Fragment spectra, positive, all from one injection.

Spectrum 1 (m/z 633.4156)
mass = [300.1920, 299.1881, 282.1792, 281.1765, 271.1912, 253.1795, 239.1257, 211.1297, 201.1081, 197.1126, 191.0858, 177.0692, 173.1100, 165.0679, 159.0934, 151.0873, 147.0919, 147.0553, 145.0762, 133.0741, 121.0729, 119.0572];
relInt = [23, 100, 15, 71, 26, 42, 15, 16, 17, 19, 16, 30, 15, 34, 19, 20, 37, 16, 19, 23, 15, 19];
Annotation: Ion formula C40H57O6+; adduct and structure open. Another ion of the same compound would help confirm this. Much of the strong signal is not assigned to this ion. RT = 278 s

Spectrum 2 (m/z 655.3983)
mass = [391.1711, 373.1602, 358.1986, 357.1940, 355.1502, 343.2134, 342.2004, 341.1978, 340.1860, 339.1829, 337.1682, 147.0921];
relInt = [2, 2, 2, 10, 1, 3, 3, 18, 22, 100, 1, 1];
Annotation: Ion formula C40H56NaO6+; adduct and structure open. RT = 274 s

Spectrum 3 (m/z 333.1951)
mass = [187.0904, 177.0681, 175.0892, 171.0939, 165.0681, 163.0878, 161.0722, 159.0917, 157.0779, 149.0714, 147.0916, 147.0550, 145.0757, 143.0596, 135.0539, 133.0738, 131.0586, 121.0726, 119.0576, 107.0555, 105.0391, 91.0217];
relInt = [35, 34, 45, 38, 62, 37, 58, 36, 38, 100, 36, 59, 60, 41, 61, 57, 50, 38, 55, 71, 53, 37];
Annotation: By mass alone: 147.0550 C8H7N2O+. RT = 294 s

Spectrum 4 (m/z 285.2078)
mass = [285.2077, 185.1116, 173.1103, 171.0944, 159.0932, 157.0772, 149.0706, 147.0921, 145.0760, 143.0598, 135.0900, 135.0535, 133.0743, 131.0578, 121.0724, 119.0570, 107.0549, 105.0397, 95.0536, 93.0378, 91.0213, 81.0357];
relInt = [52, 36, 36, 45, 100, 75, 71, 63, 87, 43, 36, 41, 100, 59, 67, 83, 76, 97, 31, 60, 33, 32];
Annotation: No confident match or formula. RT = 295 s

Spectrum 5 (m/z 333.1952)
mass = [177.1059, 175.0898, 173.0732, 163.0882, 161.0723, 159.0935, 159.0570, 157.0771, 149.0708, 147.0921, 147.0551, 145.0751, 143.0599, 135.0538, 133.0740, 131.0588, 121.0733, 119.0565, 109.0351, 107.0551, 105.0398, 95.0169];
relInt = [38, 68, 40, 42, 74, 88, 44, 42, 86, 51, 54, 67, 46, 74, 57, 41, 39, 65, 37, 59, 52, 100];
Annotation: No confident match or formula. RT = 289 s

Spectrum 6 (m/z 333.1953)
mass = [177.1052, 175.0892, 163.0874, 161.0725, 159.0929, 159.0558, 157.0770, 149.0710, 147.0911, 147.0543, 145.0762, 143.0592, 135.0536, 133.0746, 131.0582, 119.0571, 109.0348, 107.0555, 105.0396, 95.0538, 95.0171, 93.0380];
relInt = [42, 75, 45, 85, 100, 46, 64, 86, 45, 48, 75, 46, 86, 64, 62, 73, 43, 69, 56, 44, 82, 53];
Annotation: Not annotated. RT = 288 s

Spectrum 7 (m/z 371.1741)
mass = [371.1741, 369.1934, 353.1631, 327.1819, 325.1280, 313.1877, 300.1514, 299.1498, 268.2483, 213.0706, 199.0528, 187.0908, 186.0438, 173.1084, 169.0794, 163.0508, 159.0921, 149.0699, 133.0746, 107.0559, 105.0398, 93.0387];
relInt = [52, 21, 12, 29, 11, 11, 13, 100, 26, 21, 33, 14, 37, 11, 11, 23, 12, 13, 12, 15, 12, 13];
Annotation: Precursor loses H2O to 353.1631. RT = 270 s

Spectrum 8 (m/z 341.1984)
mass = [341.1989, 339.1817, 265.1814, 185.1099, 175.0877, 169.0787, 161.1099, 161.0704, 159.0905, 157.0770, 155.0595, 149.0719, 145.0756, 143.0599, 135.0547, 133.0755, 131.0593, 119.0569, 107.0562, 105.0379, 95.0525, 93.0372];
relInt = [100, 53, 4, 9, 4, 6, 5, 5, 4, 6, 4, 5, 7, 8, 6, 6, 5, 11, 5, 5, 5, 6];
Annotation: By mass alone: 161.0704 C9H9N2O+. RT = 294 s

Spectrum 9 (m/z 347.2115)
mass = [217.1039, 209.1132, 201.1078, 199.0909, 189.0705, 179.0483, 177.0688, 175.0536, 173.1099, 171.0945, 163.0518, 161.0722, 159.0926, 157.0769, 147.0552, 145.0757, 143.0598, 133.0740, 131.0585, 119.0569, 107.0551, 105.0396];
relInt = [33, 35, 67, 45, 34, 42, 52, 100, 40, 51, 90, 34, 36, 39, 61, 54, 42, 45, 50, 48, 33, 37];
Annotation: Unknown. RT = 290 s

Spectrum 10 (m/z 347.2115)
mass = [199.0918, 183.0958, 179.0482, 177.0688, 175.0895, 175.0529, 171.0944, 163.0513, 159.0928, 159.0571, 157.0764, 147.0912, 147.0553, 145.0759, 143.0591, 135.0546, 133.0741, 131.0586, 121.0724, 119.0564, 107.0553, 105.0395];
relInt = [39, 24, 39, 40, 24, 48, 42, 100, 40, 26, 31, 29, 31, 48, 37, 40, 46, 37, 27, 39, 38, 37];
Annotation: Unknown. RT = 295 s

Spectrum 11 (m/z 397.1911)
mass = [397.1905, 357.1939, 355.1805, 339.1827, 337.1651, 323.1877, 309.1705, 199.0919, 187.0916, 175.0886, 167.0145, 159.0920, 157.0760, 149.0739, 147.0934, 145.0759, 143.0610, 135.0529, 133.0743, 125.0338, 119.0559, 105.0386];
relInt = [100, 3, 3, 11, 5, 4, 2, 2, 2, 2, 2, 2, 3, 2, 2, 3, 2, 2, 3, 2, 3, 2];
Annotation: Precursor loses C2H2O to 355.1805. RT = 265 s

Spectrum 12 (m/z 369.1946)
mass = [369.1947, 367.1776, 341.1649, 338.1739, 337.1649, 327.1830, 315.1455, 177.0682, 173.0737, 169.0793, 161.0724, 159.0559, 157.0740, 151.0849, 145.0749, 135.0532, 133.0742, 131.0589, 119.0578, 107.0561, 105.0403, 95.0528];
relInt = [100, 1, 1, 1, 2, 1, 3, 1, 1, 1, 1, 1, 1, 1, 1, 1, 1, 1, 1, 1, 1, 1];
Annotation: Precursor loses C2H2O to 327.1830. RT = 276 s

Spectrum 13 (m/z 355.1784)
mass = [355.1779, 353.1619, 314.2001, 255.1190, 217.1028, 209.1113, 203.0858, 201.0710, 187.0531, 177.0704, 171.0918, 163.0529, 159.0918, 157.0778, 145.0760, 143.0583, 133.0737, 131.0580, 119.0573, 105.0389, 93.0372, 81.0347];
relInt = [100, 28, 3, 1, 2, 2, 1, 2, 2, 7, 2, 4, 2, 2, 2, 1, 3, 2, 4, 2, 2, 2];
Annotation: By mass alone: 171.0918 C11H11N2+. Formula candidates: C17H28N2O4P+ 0.18. RT = 263 s

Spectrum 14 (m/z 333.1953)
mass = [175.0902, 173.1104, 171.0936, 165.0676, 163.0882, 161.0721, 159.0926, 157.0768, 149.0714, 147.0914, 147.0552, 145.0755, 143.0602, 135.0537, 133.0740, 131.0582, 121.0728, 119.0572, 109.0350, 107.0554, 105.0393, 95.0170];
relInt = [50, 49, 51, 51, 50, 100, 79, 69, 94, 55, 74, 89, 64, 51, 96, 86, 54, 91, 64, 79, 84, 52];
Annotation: Unknown. RT = 291 s

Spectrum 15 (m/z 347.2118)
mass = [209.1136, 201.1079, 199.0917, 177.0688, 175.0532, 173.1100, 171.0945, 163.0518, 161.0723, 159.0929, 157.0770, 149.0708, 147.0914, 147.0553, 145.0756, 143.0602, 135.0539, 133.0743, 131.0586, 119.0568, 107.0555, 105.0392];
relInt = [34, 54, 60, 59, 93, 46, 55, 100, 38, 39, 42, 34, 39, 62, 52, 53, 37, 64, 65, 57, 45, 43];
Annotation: Unknown. RT = 283 s

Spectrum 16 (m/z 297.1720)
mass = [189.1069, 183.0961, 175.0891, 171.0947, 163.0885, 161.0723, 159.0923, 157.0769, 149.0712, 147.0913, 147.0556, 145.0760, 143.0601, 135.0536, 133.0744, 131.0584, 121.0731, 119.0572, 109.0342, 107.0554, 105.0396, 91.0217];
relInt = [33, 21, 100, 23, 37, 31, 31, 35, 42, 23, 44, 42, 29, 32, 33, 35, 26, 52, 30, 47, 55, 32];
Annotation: Unassigned. RT = 265 s

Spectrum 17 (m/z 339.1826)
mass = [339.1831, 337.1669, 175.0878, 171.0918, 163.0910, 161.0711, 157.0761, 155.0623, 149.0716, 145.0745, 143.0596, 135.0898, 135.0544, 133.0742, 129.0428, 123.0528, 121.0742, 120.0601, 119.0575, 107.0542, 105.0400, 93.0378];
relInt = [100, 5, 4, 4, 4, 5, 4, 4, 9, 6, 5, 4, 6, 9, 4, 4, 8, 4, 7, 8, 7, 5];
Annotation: By mass alone: 171.0918 C11H11N2+. RT = 274 s

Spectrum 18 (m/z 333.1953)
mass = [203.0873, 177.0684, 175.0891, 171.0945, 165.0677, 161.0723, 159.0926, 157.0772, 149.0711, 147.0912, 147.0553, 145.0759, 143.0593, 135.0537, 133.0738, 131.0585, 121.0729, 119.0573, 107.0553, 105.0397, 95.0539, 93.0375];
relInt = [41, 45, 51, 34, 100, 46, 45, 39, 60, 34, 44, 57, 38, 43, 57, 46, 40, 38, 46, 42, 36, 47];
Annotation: Not annotated. RT = 283 s

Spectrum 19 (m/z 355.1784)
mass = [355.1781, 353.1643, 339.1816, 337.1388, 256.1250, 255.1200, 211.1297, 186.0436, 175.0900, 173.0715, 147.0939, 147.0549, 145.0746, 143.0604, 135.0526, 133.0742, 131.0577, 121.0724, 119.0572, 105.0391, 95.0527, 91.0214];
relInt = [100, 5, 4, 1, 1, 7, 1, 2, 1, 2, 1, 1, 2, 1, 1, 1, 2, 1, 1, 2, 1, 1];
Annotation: By mass alone: 147.0549 C8H7N2O+. RT = 266 s

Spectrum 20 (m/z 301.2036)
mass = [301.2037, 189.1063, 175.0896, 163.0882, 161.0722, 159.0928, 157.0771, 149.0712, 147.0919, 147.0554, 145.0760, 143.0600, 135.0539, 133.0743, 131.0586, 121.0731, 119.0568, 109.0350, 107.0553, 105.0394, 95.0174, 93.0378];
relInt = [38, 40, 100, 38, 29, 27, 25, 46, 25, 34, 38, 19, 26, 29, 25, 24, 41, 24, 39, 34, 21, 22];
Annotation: Unassigned. RT = 264 s

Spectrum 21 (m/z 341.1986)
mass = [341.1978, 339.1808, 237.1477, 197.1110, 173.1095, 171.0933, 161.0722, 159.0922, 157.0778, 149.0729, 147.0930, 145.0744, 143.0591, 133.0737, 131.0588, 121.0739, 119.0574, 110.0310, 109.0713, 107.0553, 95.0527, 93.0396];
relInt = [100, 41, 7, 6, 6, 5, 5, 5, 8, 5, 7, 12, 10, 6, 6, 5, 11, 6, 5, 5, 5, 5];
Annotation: No confident match or formula. RT = 296 s

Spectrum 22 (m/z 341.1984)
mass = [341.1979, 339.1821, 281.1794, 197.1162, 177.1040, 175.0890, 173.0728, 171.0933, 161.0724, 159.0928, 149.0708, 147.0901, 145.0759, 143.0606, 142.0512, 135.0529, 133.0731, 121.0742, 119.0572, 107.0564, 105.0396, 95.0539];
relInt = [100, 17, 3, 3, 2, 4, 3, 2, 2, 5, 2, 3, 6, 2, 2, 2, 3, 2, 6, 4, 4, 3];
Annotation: Unknown. RT = 288 s

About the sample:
Source: Lobophytum sp.
Mass spectrometer: maXis
Sample: material: soft coral extract
Project: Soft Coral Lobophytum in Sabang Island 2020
